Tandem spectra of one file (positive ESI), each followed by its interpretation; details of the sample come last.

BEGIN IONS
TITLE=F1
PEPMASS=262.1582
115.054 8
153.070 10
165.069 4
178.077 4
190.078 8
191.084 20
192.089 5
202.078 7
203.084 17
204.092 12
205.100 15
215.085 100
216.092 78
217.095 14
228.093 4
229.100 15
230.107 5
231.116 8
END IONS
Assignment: The ion is C19H20N+. Likely class: Dibenzocycloheptenes. Estimated probability 1.00. Eluted at 346 s.
Assigned peaks: 115.054: C9H7+; 153.070: C12H9+; 165.069: C13H9+ (loss of C6H11N); 191.084: C15H11+ (loss of C4H9N); 203.084: C16H11+ (loss of C3H9N); 204.092: C16H12+•; 205.100: C16H13+ (loss of C3H7N); 216.092: C17H12+•; 231.116: C18H15+ (loss of CH5N)

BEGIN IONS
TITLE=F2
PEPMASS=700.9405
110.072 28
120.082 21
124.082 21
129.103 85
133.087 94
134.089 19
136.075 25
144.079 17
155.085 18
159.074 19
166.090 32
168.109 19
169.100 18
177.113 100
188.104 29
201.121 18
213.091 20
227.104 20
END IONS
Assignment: By mass alone: 169.100 C13H13+, 155.085 C12H11+. No confident formula. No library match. Eluted at 314 s.

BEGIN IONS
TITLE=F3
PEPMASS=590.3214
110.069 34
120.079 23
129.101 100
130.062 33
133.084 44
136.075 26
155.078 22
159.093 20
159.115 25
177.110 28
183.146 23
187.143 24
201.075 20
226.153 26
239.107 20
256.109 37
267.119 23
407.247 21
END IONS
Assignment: Best ion formula, uncertain: C30H50NNaO7P+. The call may need more than this one scan. Estimated probability 0.60. Eluted at 301 s.
Assigned peaks: 130.062: C7H9NNa+; 136.075: C8H10NO+; 159.115: C12H15+; 239.107: C16H15O2+

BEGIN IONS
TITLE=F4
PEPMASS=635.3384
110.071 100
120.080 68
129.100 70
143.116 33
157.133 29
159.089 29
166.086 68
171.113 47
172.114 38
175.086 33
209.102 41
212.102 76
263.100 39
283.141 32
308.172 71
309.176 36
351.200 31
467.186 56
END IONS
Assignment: Ion C30H47N6O9+, likely [M+H]+ of C30H46N6O9; structure open. A better scan would help confirm this. Estimated probability 0.90. Eluted at 301 s.
Assigned peaks: 110.071: C5H8N3+; 157.133: C8H17N2O+; 166.086: C9H12NO2+; 171.113: C8H15N2O2+; 175.086: C10H11N2O+; 212.102: C9H14N3O3+; 308.172: C14H22N5O3+; 309.176: C11H25N4O6+; 467.186: C19H27N6O8+

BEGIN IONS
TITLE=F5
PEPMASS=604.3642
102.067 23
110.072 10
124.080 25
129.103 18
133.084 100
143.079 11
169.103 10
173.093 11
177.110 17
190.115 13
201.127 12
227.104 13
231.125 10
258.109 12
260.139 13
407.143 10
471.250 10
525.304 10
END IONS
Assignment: No confident formula. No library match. Eluted at 303 s.

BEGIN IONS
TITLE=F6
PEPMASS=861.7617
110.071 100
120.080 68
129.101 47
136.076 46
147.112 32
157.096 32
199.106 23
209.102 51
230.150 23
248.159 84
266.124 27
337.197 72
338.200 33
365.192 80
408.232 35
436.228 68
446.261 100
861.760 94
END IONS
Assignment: By mass alone: 147.112 C6H15N2O2+, 136.076 C8H10NO+. Often a marker: 136.076 (tyrosine immonium); isomers are possible. No confident formula. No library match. Eluted at 329 s.

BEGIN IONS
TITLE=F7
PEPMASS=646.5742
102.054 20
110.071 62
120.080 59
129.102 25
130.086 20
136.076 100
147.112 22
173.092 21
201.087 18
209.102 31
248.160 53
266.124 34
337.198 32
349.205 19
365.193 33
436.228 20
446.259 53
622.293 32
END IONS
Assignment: By mass alone: 136.076 C8H10NO+, 102.054 C4H8NO2+. Often a marker: 136.076 (tyrosine immonium); isomers are possible. No confident formula. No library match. Eluted at 329 s.

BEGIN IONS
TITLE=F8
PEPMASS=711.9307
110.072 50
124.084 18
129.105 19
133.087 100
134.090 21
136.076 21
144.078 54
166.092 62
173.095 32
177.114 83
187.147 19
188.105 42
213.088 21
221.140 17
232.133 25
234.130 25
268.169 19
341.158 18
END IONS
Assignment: By mass alone: 136.076 C8H10NO+. Often a marker: 136.076 (tyrosine immonium); isomers are possible. No confident formula. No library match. Eluted at 313 s.

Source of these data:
Organism: Homo sapiens
Acquired on: maXis
Run details: method: aqueous extract, maXis; material: gastrointestinal mucosal biopsy or stool
Title: Human dataset
